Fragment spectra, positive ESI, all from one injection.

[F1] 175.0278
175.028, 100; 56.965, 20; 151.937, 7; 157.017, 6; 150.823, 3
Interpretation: Likely inorganic or metal-containing ion. Elutes at 194 s.

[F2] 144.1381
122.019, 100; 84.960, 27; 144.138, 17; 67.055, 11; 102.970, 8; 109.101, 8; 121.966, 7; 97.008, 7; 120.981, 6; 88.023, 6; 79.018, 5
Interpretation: Composition C8H18NO+; not identified further. Some main peaks are unassigned, so the spectrum may be mixed. Elutes at 247 s.

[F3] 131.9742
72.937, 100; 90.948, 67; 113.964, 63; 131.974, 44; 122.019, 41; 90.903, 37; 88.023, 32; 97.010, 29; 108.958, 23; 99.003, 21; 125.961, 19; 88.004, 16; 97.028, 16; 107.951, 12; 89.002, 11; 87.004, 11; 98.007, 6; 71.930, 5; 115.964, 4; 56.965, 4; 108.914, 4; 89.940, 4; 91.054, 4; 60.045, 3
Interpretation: Likely inorganic or metal-containing ion. Elutes at 232 s.

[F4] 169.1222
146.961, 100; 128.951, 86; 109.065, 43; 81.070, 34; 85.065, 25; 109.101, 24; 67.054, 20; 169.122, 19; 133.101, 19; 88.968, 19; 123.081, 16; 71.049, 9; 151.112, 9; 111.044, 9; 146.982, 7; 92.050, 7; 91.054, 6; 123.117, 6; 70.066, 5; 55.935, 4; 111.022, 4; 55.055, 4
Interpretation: Ion C10H17O2+, likely [M+H]+ of C10H16O2; structure open. Some main peaks are unassigned, so the spectrum may be mixed. Elutes at 245 s.

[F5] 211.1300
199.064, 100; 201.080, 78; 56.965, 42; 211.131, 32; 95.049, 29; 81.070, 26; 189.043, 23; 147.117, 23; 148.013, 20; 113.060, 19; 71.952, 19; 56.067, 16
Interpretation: No confident match or formula. Elutes at 209 s.

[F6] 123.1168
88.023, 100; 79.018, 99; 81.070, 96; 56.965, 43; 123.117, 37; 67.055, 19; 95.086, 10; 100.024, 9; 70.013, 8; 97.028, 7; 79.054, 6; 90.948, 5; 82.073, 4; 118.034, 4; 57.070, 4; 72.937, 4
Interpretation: Best ion formula, uncertain: C9H15+. Elutes at 240 s.

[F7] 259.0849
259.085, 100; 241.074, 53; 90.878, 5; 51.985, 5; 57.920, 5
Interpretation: Likely metal adduct ion. This scan alone may not settle the call. Elutes at 225 s.

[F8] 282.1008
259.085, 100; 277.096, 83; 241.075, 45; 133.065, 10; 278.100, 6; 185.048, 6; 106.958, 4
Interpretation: Likely metal adduct ion. Elutes at 225 s.

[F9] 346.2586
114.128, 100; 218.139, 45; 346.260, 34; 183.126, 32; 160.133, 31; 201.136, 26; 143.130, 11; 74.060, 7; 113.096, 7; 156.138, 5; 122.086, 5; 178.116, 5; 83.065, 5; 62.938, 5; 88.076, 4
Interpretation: Candidate ion formulas, none certain: C18H36NO5+ (84% of fragment height). Under C18H36NO5+: fragments: 218.139 C10H20NO4+, 160.133 C8H18NO2+, 156.138 C9H18NO+, 114.128 C7H16N+, 113.096 C7H13O+, 88.076 C4H10NO+, 74.060 C3H8NO+. Elutes at 245 s.

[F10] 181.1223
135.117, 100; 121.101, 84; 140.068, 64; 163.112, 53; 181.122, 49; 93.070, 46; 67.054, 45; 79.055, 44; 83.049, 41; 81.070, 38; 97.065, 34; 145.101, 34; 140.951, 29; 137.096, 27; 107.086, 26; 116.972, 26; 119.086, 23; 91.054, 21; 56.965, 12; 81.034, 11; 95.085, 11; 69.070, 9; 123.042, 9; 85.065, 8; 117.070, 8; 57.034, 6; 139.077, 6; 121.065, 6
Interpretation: Ion C11H17O2+, likely [M+H]+ of C11H16O2; structure open. Elutes at 238 s.
Peaks: 57.034 C3H5O+ | 67.054 C5H7+ | 69.070 C5H9+ | 79.055 C6H7+ | 81.034 C5H5O+ | 81.070 C6H9+ | 83.049 C5H7O+ | 85.065 C5H9O+ | 91.054 C7H7+ | 93.070 C7H9+ | 95.085 C7H11+ | 97.065 C6H9O+ | 107.086 C8H11+ | 117.070 C9H9+ | 119.086 C9H11+ | 121.065 C8H9O+ | 121.101 C9H13+ | 135.117 C10H15+ | 137.096 C9H13O+ | 145.101 C11H13+ | 163.112 C11H15O+ | 181.122 C11H17O2+ precursor
Structure candidates for C11H16O2 [M+H]+, most likely first: Dihydroactinidiolide, CC1(C)CCCC2(C)OC(=O)C=C12, p=35% | 4-(4-methylpent-3-enyl)-2,3-dihydropyran-6-one, CC(C)=CCCC1=CC(=O)OCC1, p=5% | something else, p=60%

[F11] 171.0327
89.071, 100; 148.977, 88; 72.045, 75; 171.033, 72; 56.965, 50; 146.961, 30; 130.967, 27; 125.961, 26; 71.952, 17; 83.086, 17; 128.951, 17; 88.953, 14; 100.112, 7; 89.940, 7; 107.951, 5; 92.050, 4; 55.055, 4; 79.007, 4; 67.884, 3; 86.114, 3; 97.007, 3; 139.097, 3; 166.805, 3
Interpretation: No annotation. Elutes at 224 s.

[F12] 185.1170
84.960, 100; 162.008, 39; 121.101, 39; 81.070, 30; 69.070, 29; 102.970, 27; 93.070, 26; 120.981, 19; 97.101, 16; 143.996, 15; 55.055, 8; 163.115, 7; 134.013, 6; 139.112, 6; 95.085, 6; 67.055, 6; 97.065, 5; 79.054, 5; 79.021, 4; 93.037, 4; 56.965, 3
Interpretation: Best ion formula, uncertain: C10H17O3+. This spectrum alone may not be enough to confirm it. Some main peaks are unassigned, so the spectrum may be mixed. Elutes at 223 s.

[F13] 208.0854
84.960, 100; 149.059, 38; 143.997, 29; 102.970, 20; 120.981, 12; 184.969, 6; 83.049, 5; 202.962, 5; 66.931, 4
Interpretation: Reads as calcium adduct ion (CaC6H18NO4+). Elutes at 197 s.

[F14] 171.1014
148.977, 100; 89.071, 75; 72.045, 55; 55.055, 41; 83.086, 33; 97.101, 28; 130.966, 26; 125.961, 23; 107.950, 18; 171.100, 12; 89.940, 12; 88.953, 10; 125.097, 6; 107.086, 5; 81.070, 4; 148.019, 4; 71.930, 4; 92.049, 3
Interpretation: Composition C9H15O3+; not identified further. Some main peaks are unassigned, so the spectrum may be mixed. Elutes at 195 s.

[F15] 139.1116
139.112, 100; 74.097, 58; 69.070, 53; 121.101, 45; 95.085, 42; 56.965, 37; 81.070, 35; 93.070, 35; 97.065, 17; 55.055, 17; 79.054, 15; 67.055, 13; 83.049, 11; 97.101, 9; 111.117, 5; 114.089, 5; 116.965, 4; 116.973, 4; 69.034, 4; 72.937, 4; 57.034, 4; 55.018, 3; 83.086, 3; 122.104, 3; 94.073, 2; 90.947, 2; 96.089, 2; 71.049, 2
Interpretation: Composition C9H15O+; not identified further. Elutes at 224 s.
Peaks: 55.018 C3H3O+ | 55.055 C4H7+ | 57.034 C3H5O+ | 67.055 C5H7+ | 69.034 C4H5O+ | 69.070 C5H9+ | 79.054 C6H7+ | 81.070 C6H9+ | 83.049 C5H7O+ | 83.086 C6H11+ | 93.070 C7H9+ | 95.085 C7H11+ | 97.065 C6H9O+ | 97.101 C7H13+ | 111.117 C8H15+ | 121.101 C9H13+ | 139.112 C9H15O+ precursor
Structure candidates, most likely first: Trans,cis-2,6-Nonadienal, CCC=CCCC=CC=O as [M+H]+, p=10% | 4-Hydroxynonenal, CCCCCC(O)C=CC=O as [M+H-H2O]+, p=5% | 2-prop-2-enylcyclohexan-1-one, C=CCC1CCCCC1=O as [M+H]+, p=3% | something else, p=82%

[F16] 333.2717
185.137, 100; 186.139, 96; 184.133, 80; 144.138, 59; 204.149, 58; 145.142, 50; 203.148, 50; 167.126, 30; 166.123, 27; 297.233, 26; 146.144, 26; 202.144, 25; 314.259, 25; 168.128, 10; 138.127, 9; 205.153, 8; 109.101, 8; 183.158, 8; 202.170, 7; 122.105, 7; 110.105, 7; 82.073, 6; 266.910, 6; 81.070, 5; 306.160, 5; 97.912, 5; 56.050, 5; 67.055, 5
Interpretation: Small ions: 109.101 C8H13+, 81.070 C6H9+. Elutes at 249 s.

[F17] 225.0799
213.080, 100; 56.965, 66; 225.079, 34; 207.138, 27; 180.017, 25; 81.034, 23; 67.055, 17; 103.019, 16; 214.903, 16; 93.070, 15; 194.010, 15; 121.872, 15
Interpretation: Small ions: 93.070 C7H9+, 81.034 C5H5O+, 67.055 C5H7+. Elutes at 241 s.

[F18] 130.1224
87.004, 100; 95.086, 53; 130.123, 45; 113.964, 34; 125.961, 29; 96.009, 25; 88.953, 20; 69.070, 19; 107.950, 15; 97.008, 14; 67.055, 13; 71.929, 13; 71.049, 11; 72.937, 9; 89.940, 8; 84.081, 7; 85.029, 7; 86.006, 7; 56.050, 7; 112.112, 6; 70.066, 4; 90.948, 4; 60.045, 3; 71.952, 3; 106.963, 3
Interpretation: Composition C7H16NO+; not identified further. Some main peaks are unassigned, so the spectrum may be mixed. Elutes at 244 s.

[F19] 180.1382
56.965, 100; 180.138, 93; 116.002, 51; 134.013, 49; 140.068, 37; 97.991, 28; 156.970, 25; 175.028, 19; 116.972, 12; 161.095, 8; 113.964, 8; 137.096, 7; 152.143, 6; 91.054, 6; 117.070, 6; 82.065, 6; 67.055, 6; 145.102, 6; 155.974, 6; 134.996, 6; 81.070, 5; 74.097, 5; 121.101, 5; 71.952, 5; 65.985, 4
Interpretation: Composition C11H18NO+; not identified further. This ion alone may not settle the call. Some main peaks are unassigned, so the spectrum may be mixed. Elutes at 245 s.

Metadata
MS platform: Q Exactive
Run type: standard
Method: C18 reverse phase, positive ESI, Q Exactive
Project: ONR Primary Bile acids
MassIVE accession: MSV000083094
